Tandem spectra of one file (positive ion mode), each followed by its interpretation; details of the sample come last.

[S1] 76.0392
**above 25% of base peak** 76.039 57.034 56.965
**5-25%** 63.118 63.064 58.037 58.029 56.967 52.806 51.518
Precursor loses H2O to 58.029. The ion is C2H6NO2+. Much of the strong signal is not assigned to this ion. RT = 1.5 min

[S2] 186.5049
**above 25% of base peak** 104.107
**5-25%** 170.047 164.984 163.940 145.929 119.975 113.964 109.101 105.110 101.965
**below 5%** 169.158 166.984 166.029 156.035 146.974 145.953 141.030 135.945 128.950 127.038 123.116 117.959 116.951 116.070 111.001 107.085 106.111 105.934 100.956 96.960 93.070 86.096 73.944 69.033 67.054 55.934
No annotation. RT = 1.5 min

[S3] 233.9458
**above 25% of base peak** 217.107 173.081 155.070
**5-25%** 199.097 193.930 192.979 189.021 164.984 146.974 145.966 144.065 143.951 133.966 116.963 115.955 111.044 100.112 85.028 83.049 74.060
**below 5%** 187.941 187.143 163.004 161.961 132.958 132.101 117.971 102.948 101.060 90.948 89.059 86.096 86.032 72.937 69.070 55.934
No confident match or formula. RT = 1.7 min

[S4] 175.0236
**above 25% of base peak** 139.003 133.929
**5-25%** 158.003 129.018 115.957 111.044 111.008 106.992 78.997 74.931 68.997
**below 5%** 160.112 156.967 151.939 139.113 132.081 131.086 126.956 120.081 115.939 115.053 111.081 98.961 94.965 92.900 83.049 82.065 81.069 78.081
Precursor loses 2 H2O to 139.003, CH2O2 to 129.018, CH2O2 + H2O to 111.008. C6H7O6+; most likely C6H6O6 as [M+H]+. No structure assigned. Much of the strong signal is not assigned to this ion. RT = 2.4 min

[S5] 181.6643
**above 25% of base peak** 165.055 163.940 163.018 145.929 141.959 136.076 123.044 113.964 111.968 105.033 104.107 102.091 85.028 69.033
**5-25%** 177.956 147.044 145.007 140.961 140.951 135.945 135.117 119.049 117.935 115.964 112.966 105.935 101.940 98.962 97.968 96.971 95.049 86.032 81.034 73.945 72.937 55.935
Unassigned. RT = 1.5 min

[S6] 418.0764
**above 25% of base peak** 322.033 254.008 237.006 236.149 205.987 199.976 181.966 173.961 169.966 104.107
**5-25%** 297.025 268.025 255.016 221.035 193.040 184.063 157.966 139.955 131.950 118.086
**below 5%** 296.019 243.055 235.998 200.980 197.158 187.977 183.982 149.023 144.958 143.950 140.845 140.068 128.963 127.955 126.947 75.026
Probably not a sample metabolite as such: iron adduct ion, FeC12H26O12+. RT = 1.4 min

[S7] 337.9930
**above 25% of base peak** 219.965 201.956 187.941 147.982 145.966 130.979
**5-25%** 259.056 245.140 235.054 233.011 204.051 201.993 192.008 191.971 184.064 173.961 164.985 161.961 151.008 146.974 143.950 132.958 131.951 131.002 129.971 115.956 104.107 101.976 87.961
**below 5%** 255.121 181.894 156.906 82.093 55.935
Likely inorganic or metal-containing ion. RT = 1.6 min

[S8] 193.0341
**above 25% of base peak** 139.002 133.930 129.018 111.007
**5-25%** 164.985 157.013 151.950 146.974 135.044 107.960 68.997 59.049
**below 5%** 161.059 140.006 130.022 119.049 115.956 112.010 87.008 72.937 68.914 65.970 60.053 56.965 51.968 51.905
Precursor loses 3 H2O to 139.002, CH2O2 + H2O to 129.018. Tentatively Citric acid, O=C(O)CC(O)(CC(=O)O)C(=O)O or a related isomer (C6H8O7, [M+H]+). Likely class: Carboxylic acids and derivatives. RT = 2.4 min.
Chance of each structure for C6H8O7 [M+H]+: Citric acid, O=C(O)CC(O)(CC(=O)O)C(=O)O 39%; 2-(dioxiran-3-ylmethyl)-2-hydroxybutanedioic acid, O=C(O)CC(O)(CC1OO1)C(=O)O 8%; 2-[(3R)-3,5,5-trihydroxy-2-oxooxolan-3-yl]acetic acid, O=C(O)CC1(O)CC(O)(O)OC1=O 5%; 2-(1-hydroperoxyethenyl)-2-hydroxybutanedioic acid, C=C(OO)C(O)(CC(=O)O)C(=O)O 4%; not listed 44%

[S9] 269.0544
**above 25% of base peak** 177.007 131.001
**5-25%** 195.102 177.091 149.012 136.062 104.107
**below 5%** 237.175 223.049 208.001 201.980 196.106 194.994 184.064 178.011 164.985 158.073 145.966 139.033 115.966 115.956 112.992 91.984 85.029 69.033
Probably not a sample metabolite as such: calcium adduct ion, CaC7H17O8+. RT = 1.6 min

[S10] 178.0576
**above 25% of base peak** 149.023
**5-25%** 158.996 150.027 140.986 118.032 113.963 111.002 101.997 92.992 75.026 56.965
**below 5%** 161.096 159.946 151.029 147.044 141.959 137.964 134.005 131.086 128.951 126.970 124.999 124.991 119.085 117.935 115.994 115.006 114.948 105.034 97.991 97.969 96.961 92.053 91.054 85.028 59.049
[M+H-H2O]+ of C10H10O4; best candidate, uncertain: Monoethyl phthalate, CCOC(=O)c1ccccc1C(=O)O. The selected precursor is its M+1 isotope peak. RT = 2.0 min

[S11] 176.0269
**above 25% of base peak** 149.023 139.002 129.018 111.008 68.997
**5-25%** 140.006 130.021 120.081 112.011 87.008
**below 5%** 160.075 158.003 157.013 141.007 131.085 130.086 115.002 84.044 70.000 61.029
The ion is C6H7O6+. Likely class: Carboxylic acids and derivatives. The selected precursor is its M+1 isotope peak. RT = 1.8 min

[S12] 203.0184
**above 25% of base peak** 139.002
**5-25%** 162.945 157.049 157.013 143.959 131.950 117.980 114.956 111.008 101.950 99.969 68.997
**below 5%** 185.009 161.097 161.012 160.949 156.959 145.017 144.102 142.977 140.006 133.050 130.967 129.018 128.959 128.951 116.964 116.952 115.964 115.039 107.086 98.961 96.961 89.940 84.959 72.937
Precursor loses CH2O2 + H2O to 139.002. C7H7O7+; most likely C7H6O7 as [M+H]+. No structure assigned. RT = 2.6 min.
Chance of each structure for C7H6O7 [M+H]+: 4-oxobut-1-ene-1,2,4-tricarboxylic acid, O=C(O)C=C(CC(=O)C(=O)O)C(=O)O 15%; 3-(carboxymethyl)-4-oxopent-2-enedioic acid, O=C(O)C=C(CC(=O)O)C(=O)C(=O)O 5%; not listed 80%

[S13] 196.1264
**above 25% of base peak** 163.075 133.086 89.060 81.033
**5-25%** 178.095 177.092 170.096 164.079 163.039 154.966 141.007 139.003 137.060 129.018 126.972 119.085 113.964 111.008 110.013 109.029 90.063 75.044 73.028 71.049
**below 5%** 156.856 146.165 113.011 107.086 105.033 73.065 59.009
Unassigned. RT = 1.8 min

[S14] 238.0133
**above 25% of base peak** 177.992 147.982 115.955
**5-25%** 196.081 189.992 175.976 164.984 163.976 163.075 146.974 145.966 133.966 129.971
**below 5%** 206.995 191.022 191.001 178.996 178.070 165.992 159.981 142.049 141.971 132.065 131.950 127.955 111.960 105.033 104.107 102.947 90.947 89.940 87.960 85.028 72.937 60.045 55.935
Likely inorganic or metal-containing ion. RT = 1.5 min

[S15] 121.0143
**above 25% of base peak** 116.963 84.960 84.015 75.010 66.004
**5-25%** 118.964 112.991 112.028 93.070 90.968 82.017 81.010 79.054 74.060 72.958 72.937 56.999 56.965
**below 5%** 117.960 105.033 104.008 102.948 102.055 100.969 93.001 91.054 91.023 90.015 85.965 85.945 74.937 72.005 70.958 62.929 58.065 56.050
Precursor loses CH2O2 to 75.010, CH2O2 + H2O to 56.999. RT = 1.5 min

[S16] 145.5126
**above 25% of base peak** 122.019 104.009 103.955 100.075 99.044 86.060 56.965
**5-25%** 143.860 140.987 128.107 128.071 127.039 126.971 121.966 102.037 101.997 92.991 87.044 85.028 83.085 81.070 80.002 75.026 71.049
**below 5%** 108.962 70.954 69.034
No confident match or formula. RT = 1.9 min

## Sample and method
Organisms in the study include: Aspergillaceae sp., Meruliaceae sp.
Instrument: Q Exactive Plus
Material: surface swab of wetted wood coupon (microbial growth)
Extract: ethanol swab extract
Method: reverse phase LC-MS/MS, Q Exactive Plus
Project: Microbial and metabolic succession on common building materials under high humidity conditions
